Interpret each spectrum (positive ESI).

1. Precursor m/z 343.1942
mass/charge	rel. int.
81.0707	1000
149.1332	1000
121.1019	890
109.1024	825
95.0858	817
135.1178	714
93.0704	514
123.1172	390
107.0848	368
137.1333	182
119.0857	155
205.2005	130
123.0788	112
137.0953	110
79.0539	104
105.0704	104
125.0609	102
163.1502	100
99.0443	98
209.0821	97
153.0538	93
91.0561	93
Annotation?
Ion formula probably C18H31O4S+. Confidence 0.63. RT 4.6 min.
Assigned peaks: m/z 79.0539 C6H7+ | m/z 81.0707 C6H9+ | m/z 93.0704 C7H9+ | m/z 95.0858 C7H11+ | m/z 99.0443 C5H7O2+ | m/z 105.0704 C8H9+ | m/z 107.0848 C8H11+ | m/z 109.1024 C8H13+ | m/z 119.0857 C9H11+ | m/z 121.1019 C9H13+ | m/z 123.1172 C9H15+ | m/z 125.0609 C7H9O2+ | m/z 135.1178 C10H15+ | m/z 137.0953 C9H13O+ | m/z 137.1333 C10H17+ | m/z 149.1332 C11H17+

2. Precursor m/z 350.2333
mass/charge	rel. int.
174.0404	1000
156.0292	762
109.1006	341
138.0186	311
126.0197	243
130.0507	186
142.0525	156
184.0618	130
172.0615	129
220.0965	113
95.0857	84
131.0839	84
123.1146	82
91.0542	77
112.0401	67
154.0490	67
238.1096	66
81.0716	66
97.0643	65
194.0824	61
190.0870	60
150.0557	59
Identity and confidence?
Likely formula C20H31NO4 ([M+H]+, ion C20H32NO4+). Confidence 0.71. RT 4.7 min.
Assigned peaks: m/z 91.0542 C7H7+ | m/z 95.0857 C7H11+ | m/z 97.0643 C6H9O+ | m/z 109.1006 C8H13+ | m/z 112.0401 C5H6NO2+ | m/z 126.0197 C5H4NO3+ | m/z 130.0507 C5H8NO3+ | m/z 138.0186 C6H4NO3+ | m/z 150.0557 C8H8NO2+ | m/z 156.0292 C6H6NO4+ | m/z 172.0615 C7H10NO4+ | m/z 184.0618 C8H10NO4+ | m/z 190.0870 C11H12NO2+ | m/z 194.0824 C10H12NO3+ | m/z 220.0965 C12H14NO3+

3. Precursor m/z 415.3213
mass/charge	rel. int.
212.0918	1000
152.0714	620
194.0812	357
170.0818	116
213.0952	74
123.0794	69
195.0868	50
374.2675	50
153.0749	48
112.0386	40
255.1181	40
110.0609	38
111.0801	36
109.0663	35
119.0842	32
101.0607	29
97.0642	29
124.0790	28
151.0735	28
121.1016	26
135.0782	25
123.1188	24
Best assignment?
The ion is C27H43O3+. A better scan would help confirm this. Much of the strong signal is not assigned to this ion. RT 4.8 min.

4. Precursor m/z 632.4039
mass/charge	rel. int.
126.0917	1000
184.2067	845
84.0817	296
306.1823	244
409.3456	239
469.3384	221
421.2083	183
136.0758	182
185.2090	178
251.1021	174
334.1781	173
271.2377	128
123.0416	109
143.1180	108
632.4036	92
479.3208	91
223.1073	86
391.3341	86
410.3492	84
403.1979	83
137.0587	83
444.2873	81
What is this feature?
Fragments with one fitting formula: 84.0817 C5H10N+. No confident formula. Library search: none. RT 4.5 min.

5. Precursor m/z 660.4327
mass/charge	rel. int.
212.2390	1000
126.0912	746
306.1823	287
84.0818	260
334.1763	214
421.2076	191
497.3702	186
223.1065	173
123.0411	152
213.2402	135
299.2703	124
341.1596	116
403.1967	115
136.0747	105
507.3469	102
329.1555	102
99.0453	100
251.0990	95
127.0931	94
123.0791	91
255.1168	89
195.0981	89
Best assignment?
Fragments with one fitting formula: 99.0453 C5H7O2+, 84.0818 C5H10N+. No confident formula. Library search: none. RT 4.9 min.

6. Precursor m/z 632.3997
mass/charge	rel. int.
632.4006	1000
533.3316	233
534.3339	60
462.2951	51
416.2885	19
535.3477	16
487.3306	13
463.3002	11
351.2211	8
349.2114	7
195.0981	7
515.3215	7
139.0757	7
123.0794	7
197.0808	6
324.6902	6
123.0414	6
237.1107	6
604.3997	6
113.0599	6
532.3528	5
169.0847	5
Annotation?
Ion formula probably C31H55N5NaO7+. Confidence 0.75. RT 4.8 min.
Structure candidates for C31H55N5O7 [M+Na]+, most likely first: CCCCCCCC1CC(=O)NCC(=O)NC(C(C)C)C(=O)NC(CC(C)C)C(=O)NC(C)C(=O)NC(C(C)C)C(=O)O1: 19% | CCC(C)C1NC(=O)C(CC(C)C)OC(=O)C(C(C)C)NC(=O)C(C)NC(=O)C(C(C)CC)NC(=O)C(C(C)C)NC1=O (in silico): 3% | none of these: 78%

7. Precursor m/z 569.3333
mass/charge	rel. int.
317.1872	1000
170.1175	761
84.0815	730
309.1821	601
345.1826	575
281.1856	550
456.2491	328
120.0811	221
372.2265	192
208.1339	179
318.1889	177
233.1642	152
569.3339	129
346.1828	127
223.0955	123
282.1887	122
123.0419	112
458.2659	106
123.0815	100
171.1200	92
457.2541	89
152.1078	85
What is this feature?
[M+H]+ of C31H44N4O6; a weak lead is CCC(C)C1NC(=O)C(Cc2ccccc2)NC(=O)C(CCCCCC(=O)C2CO2)NC(=O)C2CCCCN2C1=O or something close to it. Class: Carboxylic acids and derivatives. Confidence 0.51. RT 4.4 min.
Structure candidates, most likely first: CC(C)CC1N=C(O)C(Cc2ccccc2)N=C(O)C(CCCCCC(=O)C2CO2)N=C(O)C2CCCCN2C1=O as [M+H]+: 30% | CCC(C)C1NC(=O)C(Cc2ccccc2)NC(=O)C(CCCCCC(=O)C2CO2)NC(=O)C2CCCCN2C1=O as [M+H]+: 13% | CCC(C)C1NC(=O)C(Cc2ccccc2)NC(=O)C(CCCCCC(=O)C(O)CO)NC(=O)C2CCCCN2C1=O as [M+H-H2O]+: 4% | none of these: 53%
Assigned peaks: m/z 84.0815 C5H10N+ | m/z 120.0811 C8H10N+ | m/z 152.1078 C9H14NO+ | m/z 170.1175 C9H16NO2+ | m/z 208.1339 C12H18NO2+ | m/z 233.1642 C14H21N2O+ | m/z 281.1856 C15H25N2O3+ | m/z 309.1821 C16H25N2O4+ | m/z 317.1872 C18H25N2O3+ | m/z 345.1826 C19H25N2O4+ | m/z 346.1828 C23H24NO2+ | m/z 456.2491 C25H34N3O5+ | m/z 458.2659 C25H36N3O5+ | m/z 569.3339 C31H45N4O6+ precursor

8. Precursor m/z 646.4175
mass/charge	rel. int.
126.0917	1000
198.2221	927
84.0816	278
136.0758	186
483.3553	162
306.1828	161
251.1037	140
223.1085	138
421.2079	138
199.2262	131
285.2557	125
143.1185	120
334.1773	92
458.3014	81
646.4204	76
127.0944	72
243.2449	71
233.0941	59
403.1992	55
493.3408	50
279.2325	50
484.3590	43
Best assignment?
Fragments with one fitting formula: 143.1185 C7H15N2O+, 84.0816 C5H10N+. No confident formula. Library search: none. RT 4.6 min.

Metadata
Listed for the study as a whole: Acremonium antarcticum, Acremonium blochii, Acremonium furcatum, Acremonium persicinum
Acquired on: impact HD
Preparation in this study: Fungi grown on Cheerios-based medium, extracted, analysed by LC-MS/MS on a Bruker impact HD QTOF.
This injection: medium: Cheerios-based medium; method: LC-MS/MS, Bruker impact HD
Project: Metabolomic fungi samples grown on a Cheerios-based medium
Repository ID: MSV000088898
